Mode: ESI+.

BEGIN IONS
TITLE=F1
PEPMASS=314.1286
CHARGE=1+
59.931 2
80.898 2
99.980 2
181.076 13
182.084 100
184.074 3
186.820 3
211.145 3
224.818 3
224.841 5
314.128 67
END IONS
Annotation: C20H16N3O+; most likely C20H15N3O as [M+H]+. No structure assigned. Confidence 0.78. Retention time: 3.3 min.
Assigned peaks: 181.076: C12H9N2+ (C8H7NO lost); 182.084: C12H10N2+•; 314.128: C20H16N3O+ (precursor)
Candidates for C20H15N3O [M+H]+, with the chance of each: 3-(9H-pyrido[3,4-b]indol-1-ylmethyl)-1,3-dihydroindol-2-one, O=C1Nc2ccccc2C1Cc1nccc2c1[nH]c1ccccc12: 0.31; O=C1Nc2ccccc2C1Nc1ccc2[nH]c3ccccc3c2c1 (in silico): 0.07; none of these: 0.62

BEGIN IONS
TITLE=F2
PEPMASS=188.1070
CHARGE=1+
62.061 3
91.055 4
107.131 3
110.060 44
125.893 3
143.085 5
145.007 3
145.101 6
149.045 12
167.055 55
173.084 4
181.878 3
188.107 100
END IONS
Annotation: Ion formula C12H14NO+; adduct and structure open. A better scan would help confirm this. Retention time: 3.5 min.

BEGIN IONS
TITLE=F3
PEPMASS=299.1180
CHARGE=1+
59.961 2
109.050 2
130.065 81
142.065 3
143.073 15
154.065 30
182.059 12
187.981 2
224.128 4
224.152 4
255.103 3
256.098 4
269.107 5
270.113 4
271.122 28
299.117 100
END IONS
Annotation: Best ion formula, uncertain: C20H15N2O+. Confidence 0.75. Retention time: 3.5 min.
Assigned peaks: 130.065: C9H8N+ (C11H7NO lost); 143.073: C10H9N+•; 154.065: C11H8N+ (C9H7NO lost); 182.059: C12H8NO+ (C8H7N lost); 269.107: C19H13N2+ (CH2O lost); 271.122: C19H15N2+ (CO lost); 299.117: C20H15N2O+ (precursor)

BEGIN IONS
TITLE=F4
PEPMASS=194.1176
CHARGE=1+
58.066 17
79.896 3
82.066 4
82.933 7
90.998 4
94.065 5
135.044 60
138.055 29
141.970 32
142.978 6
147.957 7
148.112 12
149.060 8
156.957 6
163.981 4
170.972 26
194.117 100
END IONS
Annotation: Ion formula C11H16NO2+; adduct and structure open. A better scan would help confirm this. Confidence 0.98. Retention time: 3.3 min.
Assigned peaks: 58.066: C3H8N+ (C8H8O2 lost); 82.066: C5H8N+ (C6H8O2 lost); 94.065: C6H8N+ (C5H8O2 lost); 135.044: C8H7O2+ (C3H9N lost); 138.055: C7H8NO2+ (C4H8 lost); 148.112: C10H14N+ (CH2O2 lost); 149.060: C9H9O2+ (C2H7N lost); 194.117: C11H16NO2+ (precursor)

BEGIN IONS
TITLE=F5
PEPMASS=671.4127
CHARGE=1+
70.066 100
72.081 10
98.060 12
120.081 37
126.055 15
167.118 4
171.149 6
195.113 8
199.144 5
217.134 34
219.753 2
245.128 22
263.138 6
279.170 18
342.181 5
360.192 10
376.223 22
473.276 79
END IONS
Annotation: Tentatively CC(C)CC(NC(=O)C(Cc1ccccc1)NC(=O)C1CCCN1C(=O)C1CCCN1C(=O)C(NC(=O)C(N)C(C)C)C(C)C)C(=O)O or a related isomer (C35H54N6O7, [M+H]+). Class: Polypeptides. Confidence 0.61. Retention time: 3.4 min.
Assigned peaks: 70.066: C4H8N+; 72.081: C4H10N+; 98.060: C5H8NO+; 120.081: C8H10N+; 126.055: C6H8NO2+; 171.149: C9H19N2O+; 195.113: C10H15N2O2+; 199.144: C10H19N2O2+; 217.134: C13H17N2O+; 245.128: C14H17N2O2+; 263.138: C14H19N2O3+; 279.170: C15H23N2O3+; 342.181: C19H24N3O3+; 360.192: C19H26N3O4+; 376.223: C20H30N3O4+; 473.276: C25H37N4O5+ (C10H18N2O2 lost)
Candidates for C35H54N6O7 [M+H]+, with the chance of each: CC(C)CC(NC(=O)C(Cc1ccccc1)NC(=O)C1CCCN1C(=O)C1CCCN1C(=O)C(NC(=O)C(N)C(C)C)C(C)C)C(=O)O: 0.61; CCC(C)C(NC(=O)C(Cc1ccccc1)NC(=O)C1CCCN1C(=O)C1CCCN1C(=O)C(NC(=O)C(N)C(C)C)C(C)C)C(=O)O (in silico): 0.04; none of these: 0.35

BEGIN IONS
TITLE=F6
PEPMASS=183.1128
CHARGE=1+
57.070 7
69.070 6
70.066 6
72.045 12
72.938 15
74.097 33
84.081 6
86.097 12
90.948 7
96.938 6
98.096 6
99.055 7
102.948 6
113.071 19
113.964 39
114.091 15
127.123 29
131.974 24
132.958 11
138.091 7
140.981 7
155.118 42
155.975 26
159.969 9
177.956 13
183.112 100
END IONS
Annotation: Best ion formula, uncertain: C9H15N2O2+. The call may need more than this one scan. Confidence 0.82. Retention time: 3.4 min.
Assigned peaks: 57.070: C4H9+ (C5H6N2O2 lost); 69.070: C5H9+ (C4H6N2O2 lost); 70.066: C4H8N+ (C5H7NO2 lost); 72.045: C3H6NO+ (C6H9NO lost); 74.097: C4H12N+ (C5H3NO2 lost); 84.081: C5H10N+ (C4H5NO2 lost); 86.097: C5H12N+ (C4H3NO2 lost); 98.096: C6H12N+ (C3H3NO2 lost); 99.055: C4H7N2O+ (C5H8O lost); 113.071: C5H9N2O+ (C4H6O lost); 114.091: C6H12NO+ (C3H3NO lost); 127.123: C7H15N2+ (C2O2 lost); 138.091: C8H12NO+ (CH3NO lost); 155.118: C8H15N2O+ (CO lost); 183.112: C9H15N2O2+ (precursor)
Candidates for C9H14N2O2 [M+H]+, with the chance of each: Cyclo(dehydroala-Leu), C=C1NC(=O)C(CC(C)C)NC1=O: 0.16; Cyclo-(dehydroAla-Ile), C=C1NC(=O)C(C(C)CC)NC1=O: 0.03; none of these: 0.81

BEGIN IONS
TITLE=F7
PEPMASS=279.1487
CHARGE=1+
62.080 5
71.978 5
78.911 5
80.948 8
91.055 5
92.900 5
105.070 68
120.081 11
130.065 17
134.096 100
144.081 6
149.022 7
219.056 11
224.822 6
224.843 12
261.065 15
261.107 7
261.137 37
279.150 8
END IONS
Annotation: Small ions: 144.081 C10H10N+, 134.096 C9H12N+, 130.065 C9H8N+, 120.081 C8H10N+, 105.070 C8H9+, 91.055 C7H7+. Retention time: 3.4 min.

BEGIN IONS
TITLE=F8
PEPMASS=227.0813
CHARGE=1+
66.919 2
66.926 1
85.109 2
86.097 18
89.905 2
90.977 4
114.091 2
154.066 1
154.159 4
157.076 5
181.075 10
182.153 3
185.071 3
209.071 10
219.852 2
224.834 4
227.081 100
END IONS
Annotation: Best ion formula, uncertain: C13H11N2O2+. Retention time: 3.5 min.

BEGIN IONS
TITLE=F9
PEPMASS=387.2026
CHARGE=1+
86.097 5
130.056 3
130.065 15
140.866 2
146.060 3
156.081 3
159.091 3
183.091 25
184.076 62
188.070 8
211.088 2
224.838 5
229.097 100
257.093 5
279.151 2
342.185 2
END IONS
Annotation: Candidate ion formulas, none certain: C20H27N4O4+ 0.85. The first would be C20H26N4O4 as [M+H]+. Under C20H27N4O4+: main product ions: 257.093 C14H13N2O3+, 229.097 C13H13N2O2+, 188.070 C11H10NO2+, 184.076 C12H10NO+, 183.091 C12H11N2+, 130.065 C9H8N+, 86.097 C5H12N+. Retention time: 3.3 min.

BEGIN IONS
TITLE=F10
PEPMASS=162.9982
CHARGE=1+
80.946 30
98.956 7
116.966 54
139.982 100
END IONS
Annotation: Likely inorganic or metal-containing ion. Confidence 0.80. Retention time: 3.4 min.

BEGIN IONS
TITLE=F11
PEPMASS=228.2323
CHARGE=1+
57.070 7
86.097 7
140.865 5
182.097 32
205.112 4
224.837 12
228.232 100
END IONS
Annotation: Best ion formula, uncertain: C14H30NO+. A better scan would help confirm this. Retention time: 3.4 min.

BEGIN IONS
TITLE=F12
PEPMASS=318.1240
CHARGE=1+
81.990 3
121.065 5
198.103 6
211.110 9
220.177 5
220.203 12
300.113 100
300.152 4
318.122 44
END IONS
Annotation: Precursor loses H2O to 300.113. Candidate ion formulas, none certain: C19H16N3O2+ 0.85. The first would be C19H15N3O2 as [M+H]+. Under C19H16N3O2+: fragment formulas: 300.113 C19H14N3O+, 198.103 C12H12N3+, 121.065 C8H9O+. Retention time: 3.5 min.

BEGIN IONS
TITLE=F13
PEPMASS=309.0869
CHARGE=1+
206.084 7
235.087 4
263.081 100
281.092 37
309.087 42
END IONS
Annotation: [M+H]+ of C17H12N2O4, probably Flazin, O=C(O)c1cc2c([nH]c3ccccc32)c(-c2ccc(CO)o2)n1. Confidence 0.76. Retention time: 3.5 min.
Assigned peaks: 263.081: C16H11N2O2+ (CH2O2 lost); 281.092: C16H13N2O3+ (CO lost); 309.087: C17H13N2O4+ (precursor)
Candidates for C17H12N2O4 [M+H]+, with the chance of each: Flazin, O=C(O)c1cc2c([nH]c3ccccc32)c(-c2ccc(CO)o2)n1: 0.76; none of these: 0.24

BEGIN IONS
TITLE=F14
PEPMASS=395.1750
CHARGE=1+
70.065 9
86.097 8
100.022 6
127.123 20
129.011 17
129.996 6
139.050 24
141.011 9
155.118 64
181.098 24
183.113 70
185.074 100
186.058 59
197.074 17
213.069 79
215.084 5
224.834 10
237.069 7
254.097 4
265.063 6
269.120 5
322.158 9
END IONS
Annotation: Small ions: 155.118 C8H15N2O+, 139.050 C6H7N2O2+, 127.123 C7H15N2+, 86.097 C5H12N+, 70.065 C4H8N+. Candidate ion formulas, none certain: C18H27N4O4S+ 0.15. Retention time: 3.3 min.

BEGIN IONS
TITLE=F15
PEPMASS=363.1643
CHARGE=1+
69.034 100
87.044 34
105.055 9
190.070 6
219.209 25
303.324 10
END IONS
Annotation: [M+H]+ of C16H26O9; best candidate, uncertain: CC(O)CC(=O)OC(C)CC(=O)OC(C)CC(=O)OC(C)CC(=O)O. Class: Carboxylic acids and derivatives. A better scan would help confirm this. Confidence 0.58. Retention time: 3.4 min.
Assigned peaks: 69.034: C4H5O+; 87.044: C4H7O2+; 105.055: C4H9O3+
Candidates for C16H26O9 [M+H]+, with the chance of each: CC(O)CC(=O)OC(C)CC(=O)OC(C)CC(=O)OC(C)CC(=O)O: 0.58; none of these: 0.42

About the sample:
Sample origin: Bacillus subtilis
Acquired on: Q Exactive HF
Study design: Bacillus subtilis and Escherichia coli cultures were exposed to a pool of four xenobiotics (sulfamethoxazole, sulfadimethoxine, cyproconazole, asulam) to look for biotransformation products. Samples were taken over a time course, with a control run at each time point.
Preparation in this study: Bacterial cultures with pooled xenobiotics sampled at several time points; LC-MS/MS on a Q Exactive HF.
Sample metadata: method: Q Exactive HF; time: time point 3; treatment: control (no xenobiotics)
Study: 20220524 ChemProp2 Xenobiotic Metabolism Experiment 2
